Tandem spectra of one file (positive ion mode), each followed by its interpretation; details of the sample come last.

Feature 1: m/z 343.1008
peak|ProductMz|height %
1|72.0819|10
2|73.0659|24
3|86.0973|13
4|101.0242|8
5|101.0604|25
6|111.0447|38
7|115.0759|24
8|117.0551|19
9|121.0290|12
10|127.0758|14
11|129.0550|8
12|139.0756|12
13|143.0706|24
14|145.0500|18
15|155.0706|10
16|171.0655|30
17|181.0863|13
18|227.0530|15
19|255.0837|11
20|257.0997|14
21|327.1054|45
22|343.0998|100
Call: Small ions: 117.0551 C5H9O3+, 115.0759 C6H11O2+, 111.0447 C6H7O2+, 101.0604 C5H9O2+, 101.0242 C4H5O3+, 86.0973 C5H12N+, 73.0659 C4H9O+, 72.0819 C4H10N+. Often a marker: 86.0973 (leucine or isoleucine immonium); isomers are possible. Retention time: 229 s.

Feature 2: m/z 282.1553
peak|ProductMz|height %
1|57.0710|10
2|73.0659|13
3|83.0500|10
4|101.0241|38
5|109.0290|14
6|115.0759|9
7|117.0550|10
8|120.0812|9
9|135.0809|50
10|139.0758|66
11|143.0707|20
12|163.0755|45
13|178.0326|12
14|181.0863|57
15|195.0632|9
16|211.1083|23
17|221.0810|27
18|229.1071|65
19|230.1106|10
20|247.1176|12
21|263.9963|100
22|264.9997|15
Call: Small ions: 117.0550 C5H9O3+, 115.0759 C6H11O2+, 73.0659 C4H9O+. Retention time: 220 s.

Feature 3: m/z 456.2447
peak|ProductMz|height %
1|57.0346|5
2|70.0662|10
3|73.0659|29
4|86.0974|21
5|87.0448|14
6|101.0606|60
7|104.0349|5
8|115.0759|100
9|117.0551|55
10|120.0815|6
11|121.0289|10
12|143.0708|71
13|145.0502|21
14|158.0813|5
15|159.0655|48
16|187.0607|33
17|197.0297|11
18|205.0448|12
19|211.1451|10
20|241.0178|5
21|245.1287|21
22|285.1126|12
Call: Small ions: 120.0815 C8H10N+, 117.0551 C5H9O3+, 115.0759 C6H11O2+, 104.0349 C3H6NO3+, 101.0606 C5H9O2+, 87.0448 C4H7O2+, 86.0974 C5H12N+, 73.0659 C4H9O+, 70.0662 C4H8N+, 57.0346 C3H5O+. Often a marker: 86.0974 (leucine or isoleucine immonium); isomers are possible. Retention time: 222 s.

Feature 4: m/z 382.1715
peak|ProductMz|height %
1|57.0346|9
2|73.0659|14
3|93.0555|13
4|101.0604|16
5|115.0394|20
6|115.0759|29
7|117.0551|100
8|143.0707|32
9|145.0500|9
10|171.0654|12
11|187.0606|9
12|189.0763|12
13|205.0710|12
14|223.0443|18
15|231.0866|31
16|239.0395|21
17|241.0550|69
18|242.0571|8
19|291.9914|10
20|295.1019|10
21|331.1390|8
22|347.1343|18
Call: Small ions: 117.0551 C5H9O3+, 115.0759 C6H11O2+, 115.0394 C5H7O3+, 101.0604 C5H9O2+, 93.0555 C3H9O3+, 73.0659 C4H9O+. Retention time: 232 s.

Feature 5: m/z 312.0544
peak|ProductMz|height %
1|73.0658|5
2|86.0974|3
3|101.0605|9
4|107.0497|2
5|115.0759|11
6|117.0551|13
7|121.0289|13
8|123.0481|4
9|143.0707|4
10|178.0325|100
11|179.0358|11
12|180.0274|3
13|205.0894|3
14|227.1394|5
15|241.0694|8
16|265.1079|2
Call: Small ions: 117.0551 C5H9O3+, 115.0759 C6H11O2+, 101.0605 C5H9O2+. Retention time: 231 s.

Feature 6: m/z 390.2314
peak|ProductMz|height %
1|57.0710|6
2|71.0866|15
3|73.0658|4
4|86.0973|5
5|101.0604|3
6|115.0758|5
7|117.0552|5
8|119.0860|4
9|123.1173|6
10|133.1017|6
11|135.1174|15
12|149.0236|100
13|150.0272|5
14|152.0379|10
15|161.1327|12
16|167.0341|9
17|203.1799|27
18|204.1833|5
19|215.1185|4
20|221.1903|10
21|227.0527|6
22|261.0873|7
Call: Formula candidates: C19H36NO5S+ 0.22. Small ions: 161.1327 C12H17+, 135.1174 C10H15+, 133.1017 C10H13+, 123.1173 C9H15+, 117.0552 C5H9O3+, 86.0973 C5H12N+, 71.0866 C5H11+. Retention time: 228 s.

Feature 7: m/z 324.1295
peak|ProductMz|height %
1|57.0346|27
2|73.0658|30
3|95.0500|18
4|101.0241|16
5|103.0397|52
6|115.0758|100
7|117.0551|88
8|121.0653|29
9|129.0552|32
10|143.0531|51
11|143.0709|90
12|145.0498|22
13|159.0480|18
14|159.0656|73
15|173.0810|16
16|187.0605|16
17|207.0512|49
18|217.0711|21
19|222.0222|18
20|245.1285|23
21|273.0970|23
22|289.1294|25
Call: Formula candidates: C12H22NO9+ 0.72. The first would be C12H21NO9 as [M+H]+. If C12H22NO9+: fragment formulas: 217.0711 C9H13O6+, 207.0512 C7H11O7+, 187.0605 C8H11O5+, 173.0810 C8H13O4+, 159.0656 C7H11O4+, 145.0498 C6H9O4+, 129.0552 C6H9O3+, 121.0653 C8H9O+, 117.0551 C5H9O3+, 115.0758 C6H11O2+, 103.0397 C4H7O3+, 101.0241 C4H5O3+, 95.0500 C6H7O+, 73.0658 C4H9O+, 57.0346 C3H5O+. Retention time: 226 s.

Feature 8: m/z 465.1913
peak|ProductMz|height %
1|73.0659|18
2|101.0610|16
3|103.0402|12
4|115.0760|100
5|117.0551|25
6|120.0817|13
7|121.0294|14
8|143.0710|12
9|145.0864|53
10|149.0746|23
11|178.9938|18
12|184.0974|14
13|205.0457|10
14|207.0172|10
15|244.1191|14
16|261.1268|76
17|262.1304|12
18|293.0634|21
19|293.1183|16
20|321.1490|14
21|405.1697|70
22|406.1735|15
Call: Small ions: 120.0817 C8H10N+, 117.0551 C5H9O3+, 115.0760 C6H11O2+, 103.0402 C4H7O3+, 101.0610 C5H9O2+, 73.0659 C4H9O+. Retention time: 219 s.

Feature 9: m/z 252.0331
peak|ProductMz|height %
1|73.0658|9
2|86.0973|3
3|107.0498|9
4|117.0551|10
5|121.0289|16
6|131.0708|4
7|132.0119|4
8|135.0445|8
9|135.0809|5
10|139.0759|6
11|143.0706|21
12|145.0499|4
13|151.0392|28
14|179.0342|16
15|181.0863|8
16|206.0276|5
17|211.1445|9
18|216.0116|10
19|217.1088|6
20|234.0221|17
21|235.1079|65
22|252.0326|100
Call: Small ions: 107.0498 C7H7O+. Retention time: 215 s.

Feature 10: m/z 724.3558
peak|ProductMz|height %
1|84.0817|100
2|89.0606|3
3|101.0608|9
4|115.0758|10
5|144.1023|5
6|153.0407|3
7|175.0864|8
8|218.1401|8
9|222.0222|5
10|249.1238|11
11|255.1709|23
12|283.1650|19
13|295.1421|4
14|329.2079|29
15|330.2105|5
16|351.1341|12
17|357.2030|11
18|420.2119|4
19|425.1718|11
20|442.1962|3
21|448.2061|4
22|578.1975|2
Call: Small ions: 101.0608 C5H9O2+, 84.0817 C5H10N+. Often a marker: 84.0817 (lysine or pipecolate immonium); isomers are possible. Retention time: 228 s.

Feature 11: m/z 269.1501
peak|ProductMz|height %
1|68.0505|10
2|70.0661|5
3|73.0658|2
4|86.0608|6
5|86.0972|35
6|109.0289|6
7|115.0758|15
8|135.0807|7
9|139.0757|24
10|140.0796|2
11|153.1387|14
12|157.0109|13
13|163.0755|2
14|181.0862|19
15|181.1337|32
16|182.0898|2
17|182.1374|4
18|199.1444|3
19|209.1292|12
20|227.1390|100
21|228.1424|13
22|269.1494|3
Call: C13H21N2O4+; most likely C13H20N2O4 as [M+H]+. No structure assigned. Retention time: 231 s.
Structure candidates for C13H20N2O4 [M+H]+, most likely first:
- Nigrosporaamide B, CC(=O)OC1CC2C(=O)NC(CC(C)C)C(=O)N2C1, p=0.10
- other, p=0.90
Assigned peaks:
- 269.1494 = C13H21N2O4+ (precursor)
- 227.1390 = C11H19N2O3+ (loss of C2H2O)
- 209.1292 = C11H17N2O2+ (loss of C2H4O2)
- 181.1337 = C10H17N2O+ (loss of C3H4O3)
- 181.0862 = C10H13O3+ (loss of C3H8N2O)
- 153.1387 = C9H17N2+
- 139.0757 = C8H11O2+
- 135.0807 = C9H11O+
- 115.0758 = C6H11O2+
- 109.0289 = C6H5O2+
- 86.0972 = C5H12N+
- 86.0608 = C4H8NO+
- 70.0661 = C4H8N+
- 68.0505 = C4H6N+

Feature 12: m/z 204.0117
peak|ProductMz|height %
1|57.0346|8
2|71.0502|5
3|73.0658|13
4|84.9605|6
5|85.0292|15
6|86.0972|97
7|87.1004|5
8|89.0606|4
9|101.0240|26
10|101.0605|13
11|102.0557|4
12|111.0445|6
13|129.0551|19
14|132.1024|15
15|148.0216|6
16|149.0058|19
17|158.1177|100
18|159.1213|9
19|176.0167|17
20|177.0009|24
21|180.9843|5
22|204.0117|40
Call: Neutral losses: HCN to 177.0009, CO to 176.0167. Retention time: 225 s.

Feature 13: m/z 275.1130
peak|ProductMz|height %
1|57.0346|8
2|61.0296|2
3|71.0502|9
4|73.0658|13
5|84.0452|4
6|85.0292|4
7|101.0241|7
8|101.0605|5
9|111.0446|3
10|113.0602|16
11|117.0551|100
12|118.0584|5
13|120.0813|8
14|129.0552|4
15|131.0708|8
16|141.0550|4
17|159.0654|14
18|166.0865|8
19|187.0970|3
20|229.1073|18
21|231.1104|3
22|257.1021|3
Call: Best ion formula, uncertain: C12H19O7+. Retention time: 217 s.
Assigned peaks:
- 229.1073 = C11H17O5+ (loss of CH2O2)
- 159.0654 = C7H11O4+
- 141.0550 = C7H9O3+
- 131.0708 = C6H11O3+
- 129.0552 = C6H9O3+
- 117.0551 = C5H9O3+
- 113.0602 = C6H9O2+
- 101.0605 = C5H9O2+
- 101.0241 = C4H5O3+
- 73.0658 = C4H9O+
- 71.0502 = C4H7O+
- 57.0346 = C3H5O+

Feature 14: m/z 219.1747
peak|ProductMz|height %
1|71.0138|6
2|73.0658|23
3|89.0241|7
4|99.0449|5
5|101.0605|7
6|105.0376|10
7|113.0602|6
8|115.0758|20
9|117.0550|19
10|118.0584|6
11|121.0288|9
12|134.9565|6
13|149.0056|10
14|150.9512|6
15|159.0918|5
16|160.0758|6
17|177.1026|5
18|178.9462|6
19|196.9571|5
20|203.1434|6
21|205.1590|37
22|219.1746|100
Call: Best ion formula, uncertain: C15H23O+. Retention time: 227 s.

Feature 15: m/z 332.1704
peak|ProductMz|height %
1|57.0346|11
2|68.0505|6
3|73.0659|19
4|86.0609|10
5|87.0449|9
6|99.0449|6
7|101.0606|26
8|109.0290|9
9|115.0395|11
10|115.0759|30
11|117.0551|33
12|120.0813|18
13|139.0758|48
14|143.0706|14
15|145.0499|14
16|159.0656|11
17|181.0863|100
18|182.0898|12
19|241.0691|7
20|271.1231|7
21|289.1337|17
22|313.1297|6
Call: Formula candidates: C15H26NO7+ 0.66. If C15H26NO7+: fragments: 181.0863 C10H13O3+, 159.0656 C7H11O4+, 145.0499 C6H9O4+, 139.0758 C8H11O2+, 117.0551 C5H9O3+, 115.0759 C6H11O2+, 115.0395 C5H7O3+, 109.0290 C6H5O2+, 101.0606 C5H9O2+, 99.0449 C5H7O2+, 87.0449 C4H7O2+, 73.0659 C4H9O+, 57.0346 C3H5O+. Retention time: 225 s.

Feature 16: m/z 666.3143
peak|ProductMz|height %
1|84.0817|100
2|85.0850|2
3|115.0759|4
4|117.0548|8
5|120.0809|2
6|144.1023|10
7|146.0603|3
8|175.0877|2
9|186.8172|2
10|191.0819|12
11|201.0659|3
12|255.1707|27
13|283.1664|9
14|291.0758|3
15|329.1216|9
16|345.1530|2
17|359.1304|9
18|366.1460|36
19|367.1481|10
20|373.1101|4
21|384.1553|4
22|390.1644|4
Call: Small ions: 117.0548 C5H9O3+, 84.0817 C5H10N+. Often a marker: 84.0817 (lysine or pipecolate immonium); isomers are possible. Retention time: 214 s.

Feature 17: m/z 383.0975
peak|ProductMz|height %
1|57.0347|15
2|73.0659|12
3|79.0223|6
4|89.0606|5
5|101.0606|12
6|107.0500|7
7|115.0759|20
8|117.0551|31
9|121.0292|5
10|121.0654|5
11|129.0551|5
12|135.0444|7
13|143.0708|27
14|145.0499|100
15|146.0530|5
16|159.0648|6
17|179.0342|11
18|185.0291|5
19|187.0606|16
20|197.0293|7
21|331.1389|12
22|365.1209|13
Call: Best ion formula, uncertain: C17H19O10+. Retention time: 213 s.
Assigned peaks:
- 197.0293 = C5H9O8+
- 187.0606 = C8H11O5+
- 185.0291 = C4H9O8+
- 179.0342 = C9H7O4+
- 159.0648 = C7H11O4+
- 145.0499 = C6H9O4+
- 135.0444 = C8H7O2+
- 129.0551 = C6H9O3+
- 121.0654 = C8H9O+
- 121.0292 = C7H5O2+
- 117.0551 = C5H9O3+
- 115.0759 = C6H11O2+
- 107.0500 = C7H7O+
- 101.0606 = C5H9O2+
- 89.0606 = C4H9O2+
- 73.0659 = C4H9O+
- 57.0347 = C3H5O+

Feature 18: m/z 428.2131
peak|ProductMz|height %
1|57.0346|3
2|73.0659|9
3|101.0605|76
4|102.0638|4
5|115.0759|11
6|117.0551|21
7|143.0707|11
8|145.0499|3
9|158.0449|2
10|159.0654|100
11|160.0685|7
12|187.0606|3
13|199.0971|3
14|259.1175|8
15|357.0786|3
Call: Formula candidates: C17H34NO11+ 0.64. The first would be C17H30O11 as [M+NH4]+. If C17H34NO11+: assigned ions: 159.0654 C7H11O4+, 117.0551 C5H9O3+, 115.0759 C6H11O2+, 101.0605 C5H9O2+, 73.0659 C4H9O+. Retention time: 227 s.

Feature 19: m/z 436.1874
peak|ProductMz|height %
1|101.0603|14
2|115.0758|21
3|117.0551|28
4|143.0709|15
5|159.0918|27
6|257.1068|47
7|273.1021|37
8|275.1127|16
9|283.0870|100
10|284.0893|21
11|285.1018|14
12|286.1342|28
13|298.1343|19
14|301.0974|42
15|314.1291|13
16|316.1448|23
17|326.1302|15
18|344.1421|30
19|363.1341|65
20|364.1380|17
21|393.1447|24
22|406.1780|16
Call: Neutral losses: CH2O to 406.1780. Small ions: 159.0918 C10H11N2+, 117.0551 C5H9O3+, 101.0603 C5H9O2+. Often a marker: 159.0918 (tryptophan immonium); isomers are possible. Retention time: 228 s.

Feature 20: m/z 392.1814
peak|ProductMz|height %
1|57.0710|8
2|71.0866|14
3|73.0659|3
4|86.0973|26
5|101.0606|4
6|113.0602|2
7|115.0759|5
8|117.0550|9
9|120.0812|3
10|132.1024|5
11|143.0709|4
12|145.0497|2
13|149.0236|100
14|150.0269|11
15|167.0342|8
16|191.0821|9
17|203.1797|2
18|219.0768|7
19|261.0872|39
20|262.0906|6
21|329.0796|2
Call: C19H26N3O6+; most likely C19H25N3O6 as [M+H]+. No structure assigned. Retention time: 225 s.
Assigned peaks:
- 261.0872 = C13H13N2O4+
- 219.0768 = C11H11N2O3+
- 191.0821 = C10H11N2O2+
- 167.0342 = C8H7O4+
- 149.0236 = C8H5O3+
- 132.1024 = C6H14NO2+
- 117.0550 = C5H9O3+
- 115.0759 = C6H11O2+
- 86.0973 = C5H12N+
- 71.0866 = C5H11+
- 57.0710 = C4H9+

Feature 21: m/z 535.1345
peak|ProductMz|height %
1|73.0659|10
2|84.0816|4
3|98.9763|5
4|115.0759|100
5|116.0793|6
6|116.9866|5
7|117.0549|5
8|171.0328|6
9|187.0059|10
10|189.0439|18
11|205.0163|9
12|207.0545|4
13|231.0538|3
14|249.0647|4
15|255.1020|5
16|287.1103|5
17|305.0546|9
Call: Best ion formula, uncertain: C23H28ClN6O3S2+. Retention time: 219 s.
Assigned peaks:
- 171.0328 = C7H8ClN2O+
- 117.0549 = C5H9O3+
- 115.0759 = C6H11O2+
- 73.0659 = C4H9O+

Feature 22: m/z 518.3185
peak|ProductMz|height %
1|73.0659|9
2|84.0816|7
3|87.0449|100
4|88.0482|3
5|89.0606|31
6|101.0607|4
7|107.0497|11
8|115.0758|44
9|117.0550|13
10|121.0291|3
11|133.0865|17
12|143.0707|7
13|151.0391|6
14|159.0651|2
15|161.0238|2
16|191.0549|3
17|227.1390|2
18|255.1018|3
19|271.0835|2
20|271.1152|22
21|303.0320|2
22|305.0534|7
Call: Small ions: 117.0550 C5H9O3+, 107.0497 C7H7O+, 89.0606 C4H9O2+, 87.0449 C4H7O2+, 84.0816 C5H10N+, 73.0659 C4H9O+. Often a marker: 89.0606 (polyethylene glycol unit); isomers are possible. Retention time: 232 s.

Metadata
Organism or sample type: Fusarium fujikuroi
Instrument: Q Exactive
Medium: high-nitrogen ICI medium (60 mM NH4NO3)
Material: culture extract
Treatment: unconditioned medium control
Project: Fusarium
Keywords: Co-Culture 10% ICI 100% ICI
Repository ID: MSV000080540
